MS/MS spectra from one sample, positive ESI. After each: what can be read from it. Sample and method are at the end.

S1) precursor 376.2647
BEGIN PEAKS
* [86.060, 17] C4H8NO+
* [91.053, 3]
* [117.070, 14] C9H9+
* [118.073, 3]
* [119.085, 49] C9H11+
* [120.089, 4]
* [129.071, 5] C10H9+
* [131.087, 16]
* [132.090, 3]
* [143.087, 4]
* [145.102, 100] C11H13+
* [146.105, 7]
* [157.103, 6]
* [159.118, 44] C12H15+
* [160.122, 6]
* [171.116, 4]
* [185.134, 8] C14H17+
* [186.135, 5]
* [249.165, 4] C19H21+
* [308.908, 5]
* [376.262, 9] C26H34NO+ precursor
END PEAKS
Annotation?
Tentative composition C26H34NO+. tR 7.5 min.

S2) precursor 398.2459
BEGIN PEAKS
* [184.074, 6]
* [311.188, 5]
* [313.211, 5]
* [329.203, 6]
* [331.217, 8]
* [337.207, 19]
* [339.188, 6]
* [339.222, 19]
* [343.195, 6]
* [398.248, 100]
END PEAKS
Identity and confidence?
Ion formula C26H33NNaO+; adduct and structure open. Another ion of the same compound would help confirm this. tR 7.5 min.

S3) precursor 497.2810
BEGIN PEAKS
* [104.109, 2]
* [158.966, 2]
* [180.958, 5]
* [182.957, 2]
* [184.075, 8]
* [198.971, 4]
* [216.979, 5] C5H3N3O5S+•
* [240.034, 3] C10H10NO4S+
* [244.140, 2]
* [248.147, 3] C15H22NS+
* [258.043, 14]
* [261.146, 2] C11H21N2O5+
* [264.268, 9]
* [265.268, 4]
* [276.049, 3]
* [299.198, 2] C15H27N2O4+
* [362.262, 27] C21H36N3S+
* [362.762, 8]
* [371.264, 40] C21H39O3S+
* [371.766, 13]
* [372.274, 6]
* [380.268, 14] C21H36N2O4+•
* [380.769, 4]
* [382.773, 2]
* [436.215, 3]
* [441.216, 35] C20H33N4O5S+ loss of C4H8
* [442.221, 8]
* [443.225, 3]
* [494.565, 6]
* [495.277, 3]
* [495.565, 4]
* [497.281, 100]
END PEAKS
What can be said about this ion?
[M+H]+ of C24H40N4O5S; best candidate, uncertain: Cc1c(C)c(S(=O)(=O)NC(N)=NCCCC(N)C(=O)OC(C)(C)C)c(C)c2c1OC(C)(C)CC2. This scan alone may not settle the call. tR 7.8 min.
Possible structures for C24H40N4O5S [M+H]+ (probability): 0.52 Cc1c(C)c(S(=O)(=O)NC(N)=NCCCC(N)C(=O)OC(C)(C)C)c(C)c2c1OC(C)(C)CC2 | 0.48 something else

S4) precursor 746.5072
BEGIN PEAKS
* [95.086, 5] C7H11+
* [109.102, 8] C8H13+
* [119.084, 8]
* [120.966, 18]
* [121.101, 7] C9H13+
* [147.118, 5] C11H15+
* [164.008, 34] C2H8NNaO4P+
* [177.163, 7] C13H21+
* [184.075, 100]
* [185.080, 6]
* [201.164, 5] C15H21+
* [203.179, 7]
* [279.269, 16] C19H35O+
* [292.297, 6] C18H39NNa+
* [361.273, 59]
* [362.277, 6]
* [364.260, 13] C23H35NNaO+
* [385.270, 11]
* [387.287, 21] C23H40NaO3+
* [388.291, 5]
* [390.279, 15]
* [463.221, 11]
* [464.226, 5]
* [583.508, 8]
* [601.520, 8]
* [602.524, 42]
* [603.526, 14]
* [605.494, 13]
* [605.552, 16]
* [606.558, 5]
* [609.524, 15] C39H70NaO3+
* [703.469, 46] C39H69NaO7P+ loss of C2H5N
* [704.472, 24]
* [743.486, 10]
* [743.984, 5]
* [746.512, 56] C41H74NNaO7P+ precursor
END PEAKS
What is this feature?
Tentative composition C41H74NNaO7P+. tR 8.6 min.

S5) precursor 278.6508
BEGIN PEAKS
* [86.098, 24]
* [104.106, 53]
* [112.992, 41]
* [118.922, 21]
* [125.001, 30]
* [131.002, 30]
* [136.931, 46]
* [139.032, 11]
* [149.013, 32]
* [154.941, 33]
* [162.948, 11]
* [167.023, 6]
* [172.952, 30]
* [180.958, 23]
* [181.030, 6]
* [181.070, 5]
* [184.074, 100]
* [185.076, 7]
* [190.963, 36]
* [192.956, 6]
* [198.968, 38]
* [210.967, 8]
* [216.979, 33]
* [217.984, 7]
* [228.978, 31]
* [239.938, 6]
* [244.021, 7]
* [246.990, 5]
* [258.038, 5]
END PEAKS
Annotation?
Likely inorganic or metal-containing ion. This scan alone may not settle the call. tR 7.0 min.

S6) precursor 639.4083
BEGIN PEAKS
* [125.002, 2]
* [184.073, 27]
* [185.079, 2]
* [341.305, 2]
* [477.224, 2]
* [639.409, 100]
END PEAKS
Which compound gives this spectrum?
Tentatively the lipid PC 23:1;O2 (C31H60NO10P, [M+H]+). What was isolated is the M+1 isotope of that ion. tR 7.1 min.

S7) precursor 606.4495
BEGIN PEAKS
* [104.107, 31] C5H14NO+
* [105.111, 5]
* [184.074, 100] C5H15NO4P+
* [185.075, 3]
* [321.214, 6]
* [327.228, 45]
* [328.233, 7]
* [331.707, 3]
* [339.222, 36]
* [340.220, 10]
* [357.233, 12]
* [358.241, 5]
* [423.383, 4]
* [544.348, 15]
* [545.354, 4]
* [588.452, 4]
* [603.417, 7]
* [606.451, 39] C32H65NO7P+ precursor
END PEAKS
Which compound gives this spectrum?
Tentatively the lipid LPC 24:1 (C32H64NO7P, [M+H]+). This scan alone may not settle the call. tR 8.5 min.

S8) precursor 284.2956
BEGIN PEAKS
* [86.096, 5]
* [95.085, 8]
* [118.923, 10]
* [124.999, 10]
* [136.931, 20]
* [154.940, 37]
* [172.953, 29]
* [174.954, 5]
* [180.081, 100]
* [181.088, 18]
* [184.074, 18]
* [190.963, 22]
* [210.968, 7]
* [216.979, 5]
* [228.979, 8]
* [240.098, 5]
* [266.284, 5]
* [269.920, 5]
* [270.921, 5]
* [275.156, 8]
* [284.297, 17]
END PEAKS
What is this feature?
Tentative composition C18H38NO+. Some main peaks are unassigned, so the spectrum may be mixed. tR 6.9 min.

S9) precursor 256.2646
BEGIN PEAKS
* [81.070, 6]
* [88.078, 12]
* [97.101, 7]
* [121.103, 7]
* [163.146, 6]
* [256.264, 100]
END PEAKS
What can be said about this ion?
Tentative composition C16H34NO+. This scan alone may not settle the call. tR 7.8 min.

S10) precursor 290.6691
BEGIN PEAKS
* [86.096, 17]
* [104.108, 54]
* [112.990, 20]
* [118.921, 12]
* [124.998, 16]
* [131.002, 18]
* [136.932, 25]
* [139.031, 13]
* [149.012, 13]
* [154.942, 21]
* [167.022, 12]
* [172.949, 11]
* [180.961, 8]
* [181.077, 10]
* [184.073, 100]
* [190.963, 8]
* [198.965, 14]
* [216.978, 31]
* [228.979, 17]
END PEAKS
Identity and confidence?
Small ions: 86.096 C5H12N+. tR 7.0 min.

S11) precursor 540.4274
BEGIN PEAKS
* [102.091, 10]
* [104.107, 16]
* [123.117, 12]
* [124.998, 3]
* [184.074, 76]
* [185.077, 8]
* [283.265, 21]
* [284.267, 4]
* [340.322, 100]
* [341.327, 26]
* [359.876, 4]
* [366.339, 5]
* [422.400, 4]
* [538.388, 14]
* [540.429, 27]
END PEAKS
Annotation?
Small ions: 123.117 C9H15+, 104.107 C5H14NO+. tR 7.3 min.

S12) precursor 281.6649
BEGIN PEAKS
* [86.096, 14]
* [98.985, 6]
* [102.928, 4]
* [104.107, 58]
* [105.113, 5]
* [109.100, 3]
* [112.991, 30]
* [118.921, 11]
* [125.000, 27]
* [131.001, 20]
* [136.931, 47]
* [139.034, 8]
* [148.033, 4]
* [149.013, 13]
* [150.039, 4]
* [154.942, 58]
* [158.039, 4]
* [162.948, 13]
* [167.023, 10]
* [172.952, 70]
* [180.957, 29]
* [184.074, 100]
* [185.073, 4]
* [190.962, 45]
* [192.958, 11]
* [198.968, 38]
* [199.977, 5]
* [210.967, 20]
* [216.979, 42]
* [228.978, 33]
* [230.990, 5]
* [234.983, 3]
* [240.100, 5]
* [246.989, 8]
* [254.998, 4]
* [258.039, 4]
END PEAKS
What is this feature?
Unassigned. tR 7.0 min.

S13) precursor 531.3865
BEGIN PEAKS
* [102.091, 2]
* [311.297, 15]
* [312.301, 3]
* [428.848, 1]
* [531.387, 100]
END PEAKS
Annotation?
Tentative composition C27H56NaO8+. Another ion of the same compound would help confirm this. tR 7.6 min.

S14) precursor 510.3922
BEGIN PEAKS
* [86.094, 14]
* [89.061, 9]
* [98.985, 6] H4O4P+
* [104.108, 100] C5H14NO+
* [105.112, 11]
* [125.000, 27] C2H6O4P+
* [133.087, 6]
* [167.979, 5]
* [181.026, 5] C5H10O5P+
* [184.074, 95] C5H15NO4P+
* [185.074, 6]
* [240.104, 9]
* [327.210, 9]
* [449.205, 5]
* [449.239, 7]
* [507.329, 37]
* [508.293, 7]
* [508.337, 23]
* [508.376, 43]
* [510.391, 78] C26H57NO6P+ precursor
END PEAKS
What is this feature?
C26H57NO6P+; most likely C26H56NO6P as [M+H]+. No structure assigned. Class: Glycerophospholipids. tR 7.2 min.

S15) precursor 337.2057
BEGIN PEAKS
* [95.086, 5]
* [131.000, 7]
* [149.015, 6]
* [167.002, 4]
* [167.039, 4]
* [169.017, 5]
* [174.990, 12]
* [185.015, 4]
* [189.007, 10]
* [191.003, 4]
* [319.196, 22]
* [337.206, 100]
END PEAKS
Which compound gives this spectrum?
Tentative composition C19H30ClN2O+. This scan alone may not settle the call. tR 8.0 min.

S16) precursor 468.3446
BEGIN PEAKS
* [155.011, 7] C3H8O5P+
* [294.316, 100] C20H40N+
* [295.319, 20]
* [312.327, 23] C20H42NO+
* [313.332, 4]
* [392.291, 7]
* [448.320, 5]
* [466.331, 13]
END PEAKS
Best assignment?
Likely the lipid LPE O-18:0 (C23H50NO6P, [M+H]+). tR 7.2 min.

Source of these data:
Sample origin: Mus musculus
Instrument: impact
Preparation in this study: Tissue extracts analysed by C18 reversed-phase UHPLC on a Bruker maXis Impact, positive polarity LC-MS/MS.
Study design: Untargeted metabolomics of mouse reproductive tract tissue after vaginal colonization with GBS, Candida or Trichomonas. Tissues sampled are vagina, cervix and uterus at different days post colonization.
Sample metadata: material: vagina; method: C18 RP-UHPLC positive maXis Impact
